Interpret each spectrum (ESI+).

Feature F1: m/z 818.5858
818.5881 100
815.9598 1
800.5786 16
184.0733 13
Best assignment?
C44H85NO10P+; most likely C44H84NO10P as [M+H]+. No structure assigned. A better scan would help confirm this. Confidence 0.74. tR 263 s.
Annotated peaks: 184.0733: C5H15NO4P+; 800.5786: C44H83NO9P+; 818.5881: precursor

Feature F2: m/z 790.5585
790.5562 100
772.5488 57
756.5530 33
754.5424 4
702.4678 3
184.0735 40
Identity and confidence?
Best ion formula, uncertain: C42H81NO10P+. Confidence 0.69. tR 263 s.
Annotated peaks: 184.0735: C5H15NO4P+; 702.4678: C37H69NO9P+; 754.5424: C42H77NO8P+; 772.5488: C42H79NO9P+; 790.5562: precursor

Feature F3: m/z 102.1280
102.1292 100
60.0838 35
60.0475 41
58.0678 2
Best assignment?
Best ion formula, uncertain: C6H16N+. tR 264 s.

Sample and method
Run type: pooled QC
Dataset: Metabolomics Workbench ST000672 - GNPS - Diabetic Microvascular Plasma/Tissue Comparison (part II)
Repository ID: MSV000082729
